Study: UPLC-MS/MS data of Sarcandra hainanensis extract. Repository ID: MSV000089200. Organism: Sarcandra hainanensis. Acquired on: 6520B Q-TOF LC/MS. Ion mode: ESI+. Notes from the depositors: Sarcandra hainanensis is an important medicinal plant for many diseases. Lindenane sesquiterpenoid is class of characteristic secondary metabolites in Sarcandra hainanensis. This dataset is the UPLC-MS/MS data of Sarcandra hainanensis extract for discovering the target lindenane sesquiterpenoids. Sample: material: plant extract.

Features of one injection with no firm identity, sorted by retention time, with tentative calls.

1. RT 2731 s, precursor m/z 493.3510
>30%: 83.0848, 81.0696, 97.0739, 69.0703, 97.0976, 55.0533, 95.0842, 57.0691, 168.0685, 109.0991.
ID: By mass alone: 83.0848 C6H11+, 81.0696 C6H9+, 69.0703 C5H9+, 57.0691 C4H9+, 55.0533 C4H7+.

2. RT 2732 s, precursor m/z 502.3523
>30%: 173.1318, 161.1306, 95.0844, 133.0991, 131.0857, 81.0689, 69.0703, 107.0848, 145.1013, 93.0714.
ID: Ion formula probably C30H48NO5+.

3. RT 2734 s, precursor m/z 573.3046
>30%: 313.2715 [C19H37O3+]. 10-30%: 314.2768, 155.0085 [C3H8O5P+]. <10%: 111.0930, 537.2842, 393.2402, 401.2829, 57.0702, 239.2341, 261.0371.
ID: Likely the lipid LPI 16:0 (C25H49O12P, [M+H]+).

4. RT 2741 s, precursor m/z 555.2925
>30%: 155.0090 [C3H8O5P+], 98.9837 [H4O4P+], 57.0702 [C4H9+], 71.0852 [C5H11+]. 10-30%: 95.0853 [C7H11+], 85.1008 [C6H13+], 81.0712, 109.1013 [C8H13+]. <10%: 69.0706 [C5H9+], 57.0337 [C3H5O+].
ID: Likely the lipid LPI 16:0 (C25H49O12P, [M+H-H2O]+). A better scan would help confirm this.

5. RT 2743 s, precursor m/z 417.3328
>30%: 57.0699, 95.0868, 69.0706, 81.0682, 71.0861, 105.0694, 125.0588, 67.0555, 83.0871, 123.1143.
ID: The ion is C27H45O3+.

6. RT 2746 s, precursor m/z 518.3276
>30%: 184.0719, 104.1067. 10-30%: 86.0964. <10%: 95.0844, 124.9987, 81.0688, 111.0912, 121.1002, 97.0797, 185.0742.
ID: By mass alone: 121.1002 C9H13+, 111.0912 C6H11N2+, 104.1067 C5H14NO+, 86.0964 C5H12N+.

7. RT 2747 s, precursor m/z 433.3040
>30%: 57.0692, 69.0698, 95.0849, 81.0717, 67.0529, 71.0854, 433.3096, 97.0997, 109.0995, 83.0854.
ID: Candidate ion formulas, none certain: C25H41N2O4+ (78% of fragment height). By mass alone: 97.0997 C7H13+, 95.0849 C7H11+, 83.0854 C6H11+, 71.0854 C5H11+, 69.0698 C5H9+, 57.0692 C4H9+.

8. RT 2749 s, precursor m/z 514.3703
>30%: 95.0843 [C7H11+], 137.0956 [C9H13O+], 93.0686 [C7H9+], 109.0998 [C8H13+], 81.0696 [C6H9+], 55.0553, 277.2134 [C18H29O2+], 67.0550 [C5H7+], 107.0852 [C8H11+], 79.0533 [C6H7+].
ID: Ion formula probably C28H52NO7+.

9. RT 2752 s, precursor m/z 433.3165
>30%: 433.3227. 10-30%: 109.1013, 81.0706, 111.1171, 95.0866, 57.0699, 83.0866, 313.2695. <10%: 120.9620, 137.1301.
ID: By mass alone: 111.1171 C8H15+, 109.1013 C8H13+, 81.0706 C6H9+, 57.0699 C4H9+.

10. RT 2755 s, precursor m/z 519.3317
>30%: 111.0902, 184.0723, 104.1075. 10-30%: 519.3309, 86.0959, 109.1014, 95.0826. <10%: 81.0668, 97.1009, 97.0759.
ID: By mass alone: 109.1014 C8H13+, 104.1075 C5H14NO+, 97.1009 C7H13+, 97.0759 C5H9N2+, 86.0959 C5H12N+.

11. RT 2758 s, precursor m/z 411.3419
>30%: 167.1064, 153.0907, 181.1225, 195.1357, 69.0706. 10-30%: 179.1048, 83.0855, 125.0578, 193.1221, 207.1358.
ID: Candidate ion formulas, none certain: C25H47O4+ (83% of fragment height). By mass alone: 83.0855 C6H11+, 69.0706 C5H9+.

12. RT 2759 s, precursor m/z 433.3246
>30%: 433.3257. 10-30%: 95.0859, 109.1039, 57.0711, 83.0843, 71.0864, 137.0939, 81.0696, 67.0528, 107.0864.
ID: By mass alone: 95.0859 C7H11+, 83.0843 C6H11+, 81.0696 C6H9+, 71.0864 C5H11+.

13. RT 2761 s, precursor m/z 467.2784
>30%: 155.0088 [C3H8O5P+], 57.0708 [C4H9+], 71.0855 [C5H11+], 313.2723 [C19H37O3+], 98.9842 [H4O4P+]. 10-30%: 95.0852 [C7H11+], 81.0698 [C6H9+], 109.0995 [C8H13+], 85.1007 [C6H13+], 57.0348.
ID: Ion formula probably C22H44O8P+.

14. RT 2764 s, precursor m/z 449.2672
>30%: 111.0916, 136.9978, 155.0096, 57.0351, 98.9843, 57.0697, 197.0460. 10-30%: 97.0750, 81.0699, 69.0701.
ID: By mass alone: 111.0916 C6H11N2+, 81.0699 C6H9+, 69.0701 C5H9+, 57.0697 C4H9+.

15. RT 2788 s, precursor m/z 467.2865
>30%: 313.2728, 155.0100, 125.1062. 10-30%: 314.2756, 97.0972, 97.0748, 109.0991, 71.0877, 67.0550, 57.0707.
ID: By mass alone: 67.0550 C5H7+, 57.0707 C4H9+.

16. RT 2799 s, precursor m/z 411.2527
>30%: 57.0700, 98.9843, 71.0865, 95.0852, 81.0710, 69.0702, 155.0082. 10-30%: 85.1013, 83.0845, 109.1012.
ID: By mass alone: 109.1012 C8H13+, 95.0852 C7H11+, 85.1013 C6H13+, 83.0845 C6H11+, 69.0702 C5H9+, 57.0700 C4H9+.

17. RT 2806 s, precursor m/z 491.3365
>30%: 473.3230, 491.3340, 405.2642. 10-30%: 474.3340, 83.0863, 57.0707, 123.1146, 81.0691, 95.0866, 135.1165.
ID: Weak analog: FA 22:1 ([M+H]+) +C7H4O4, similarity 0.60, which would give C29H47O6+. By mass alone: 135.1165 C10H15+, 83.0863 C6H11+, 81.0691 C6H9+, 57.0707 C4H9+.

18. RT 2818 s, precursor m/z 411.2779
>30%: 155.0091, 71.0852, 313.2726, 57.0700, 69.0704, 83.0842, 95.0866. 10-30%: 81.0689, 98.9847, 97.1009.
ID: By mass alone: 97.1009 C7H13+, 83.0842 C6H11+, 71.0852 C5H11+, 69.0704 C5H9+, 57.0700 C4H9+.

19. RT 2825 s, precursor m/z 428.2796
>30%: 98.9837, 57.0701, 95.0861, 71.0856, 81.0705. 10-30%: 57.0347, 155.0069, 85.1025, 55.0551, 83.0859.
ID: By mass alone: 95.0861 C7H11+, 83.0859 C6H11+, 81.0705 C6H9+, 71.0856 C5H11+, 57.0701 C4H9+, 55.0551 C4H7+.

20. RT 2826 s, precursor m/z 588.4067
>30%: 588.4068 [C30H55N5NaO5+ (precursor)], 97.0757 [C5H9N2+]. 10-30%: 111.0900, 560.4066, 59.0613 [C2H7N2+], 125.0992, 447.3256 [C23H44N4NaO3+], 83.0876. <10%: 95.0818, 93.0708.
ID: [M+Na]+ of C30H55N5O5; a weak lead is Viscumamide, CCC(C)C1NC(=O)C(CC(C)C)NC(=O)C(C(C)CC)NC(=O)C(CC(C)C)NC(=O)C(CC(C)C)NC1=O or something close to it. Class: Carboxylic acids and derivatives. This ion alone may not settle the call.

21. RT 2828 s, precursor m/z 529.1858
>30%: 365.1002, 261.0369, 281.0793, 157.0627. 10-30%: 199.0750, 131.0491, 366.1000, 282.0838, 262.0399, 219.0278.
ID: Unknown.

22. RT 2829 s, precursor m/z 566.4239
>30%: 86.0959 [C5H12N+], 227.1734 [C12H23N2O2+], 199.1794 [C11H23N2O+], 111.0912 [C6H11N2+], 97.0748 [C5H9N2+]. 10-30%: 97.0977. <10%: 109.1029, 67.0575, 153.0917, 133.1042.
ID: Ion formula probably C30H56N5O5+. A better scan would help confirm this.
Structure candidates for C30H55N5O5 [M+H]+, most likely first: CC(C)CC1NC(=O)C(CC(C)C)NC(=O)C(CC(C)C)NC(=O)C(CC(C)C)NC(=O)C(CC(C)C)NC1=O (0.14); Clavatustide C, CCC(C)C1NC(=O)C(CC(C)C)NC(=O)C(CC(C)C)NC(=O)C(CC(C)C)NC(=O)C(C(C)CC)NC1=O (0.08); Viscumamide, CCC(C)C1NC(=O)C(CC(C)C)NC(=O)C(C(C)CC)NC(=O)C(CC(C)C)NC(=O)C(CC(C)C)NC1=O (0.08); Cyclo-(L-Ile-Leu-Leu-Leu-Leu), CCC(C)C1NC(=O)C(CC(C)C)NC(=O)C(CC(C)C)NC(=O)C(CC(C)C)NC(=O)C(CC(C)C)NC1=O (0.07); other (0.63)

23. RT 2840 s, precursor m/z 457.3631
>30%: 457.3628 [C30H49O3+ (precursor)], 95.0848 [C7H11+], 107.0854 [C8H11+], 121.0984, 109.0997 [C8H13+], 267.2074 [C20H27+], 123.1122, 57.0701 [C4H9+], 137.1309 [C10H17+], 173.1306 [C13H17+].
ID: Ion formula probably C30H49O3+.

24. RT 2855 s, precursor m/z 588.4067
>30%: 588.4091 [C30H55N5NaO5+ (precursor)]. 10-30%: 111.0912 [C6H11N2+], 560.4094 [C29H55N5NaO4+ (CO lost)], 447.3310. <10%: 95.0843 [C7H11+], 121.1006 [C9H13+], 97.0781, 85.0635 [C5H9O+], 133.0992, 109.0976.
ID: [M+Na]+ of C30H55N5O5; a weak lead is Viscumamide, CCC(C)C1NC(=O)C(CC(C)C)NC(=O)C(C(C)CC)NC(=O)C(CC(C)C)NC(=O)C(CC(C)C)NC1=O or something close to it. This ion alone may not settle the call.

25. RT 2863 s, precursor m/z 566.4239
>30%: 227.1743 [C12H23N2O2+], 86.0958 [C5H12N+], 199.1791 [C11H23N2O+], 340.2582 [C18H34N3O3+], 111.0905 [C6H11N2+]. 10-30%: 228.1759, 97.0761 [C5H9N2+], 295.2354 [C17H31N2O2+]. <10%: 267.2403, 341.2601.
ID: [M+H]+ of C30H55N5O5; a weak lead is Viscumamide, CCC(C)C1NC(=O)C(CC(C)C)NC(=O)C(C(C)CC)NC(=O)C(CC(C)C)NC(=O)C(CC(C)C)NC1=O or something close to it.
Structure candidates for C30H55N5O5 [M+H]+, most likely first: CC(C)CC1NC(=O)C(CC(C)C)NC(=O)C(CC(C)C)NC(=O)C(CC(C)C)NC(=O)C(CC(C)C)NC1=O (0.30); Viscumamide, CCC(C)C1NC(=O)C(CC(C)C)NC(=O)C(C(C)CC)NC(=O)C(CC(C)C)NC(=O)C(CC(C)C)NC1=O (0.15); Clavatustide C, CCC(C)C1NC(=O)C(CC(C)C)NC(=O)C(CC(C)C)NC(=O)C(CC(C)C)NC(=O)C(C(C)CC)NC1=O (0.08); other (0.47)

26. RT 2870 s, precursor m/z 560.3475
>30%: 57.0345 [C3H5O+], 75.0439 [C3H7O2+], 57.0706 [C4H9+], 71.0866. 10-30%: 97.0770, 93.0592, 109.1017 [C8H13+], 69.0699 [C5H9+], 125.1017, 85.1011 [C6H13+].
ID: A weak lead: SQMG O-16:0, C25H50O10S, [M+NH4]+.

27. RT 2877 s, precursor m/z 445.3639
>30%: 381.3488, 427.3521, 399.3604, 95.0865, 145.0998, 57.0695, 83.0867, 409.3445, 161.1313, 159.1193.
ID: The ion is C29H49O3+.

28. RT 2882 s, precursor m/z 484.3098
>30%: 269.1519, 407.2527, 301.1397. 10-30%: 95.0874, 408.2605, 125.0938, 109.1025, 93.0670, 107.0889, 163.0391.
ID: No annotation.

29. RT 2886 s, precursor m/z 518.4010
>30%: 97.1012 [C7H13+], 125.0954 [C8H13O+], 57.0701 [C4H9+], 111.0902, 171.0996 [C9H15O3+], 83.0852 [C6H11+], 55.0557, 227.1292 [C15H17NO+•], 81.0697 [C6H9+], 67.0533 [C5H7+].
ID: The ion is C28H56NO7+. A better scan would help confirm this.

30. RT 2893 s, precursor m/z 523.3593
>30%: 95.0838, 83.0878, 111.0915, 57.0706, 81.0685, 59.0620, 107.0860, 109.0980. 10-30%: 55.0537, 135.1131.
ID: By mass alone: 111.0915 C6H11N2+, 107.0860 C8H11+, 57.0706 C4H9+, 55.0537 C4H7+.

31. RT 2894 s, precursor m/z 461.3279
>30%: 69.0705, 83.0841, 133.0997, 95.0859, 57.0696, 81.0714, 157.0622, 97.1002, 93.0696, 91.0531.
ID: By mass alone: 97.1002 C7H13+, 95.0859 C7H11+, 93.0696 C7H9+, 83.0841 C6H11+, 69.0705 C5H9+, 57.0696 C4H9+.

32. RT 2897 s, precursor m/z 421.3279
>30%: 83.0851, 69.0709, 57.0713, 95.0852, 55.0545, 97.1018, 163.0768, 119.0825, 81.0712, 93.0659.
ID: By mass alone: 97.1018 C7H13+, 95.0852 C7H11+, 83.0851 C6H11+, 55.0545 C4H7+.

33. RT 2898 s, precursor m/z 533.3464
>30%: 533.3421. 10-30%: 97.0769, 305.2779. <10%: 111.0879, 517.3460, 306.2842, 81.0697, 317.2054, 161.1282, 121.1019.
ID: By mass alone: 81.0697 C6H9+.

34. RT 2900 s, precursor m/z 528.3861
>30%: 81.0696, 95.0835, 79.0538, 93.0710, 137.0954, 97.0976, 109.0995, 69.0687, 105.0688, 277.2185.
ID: By mass alone: 81.0696 C6H9+, 79.0538 C6H7+, 69.0687 C5H9+.
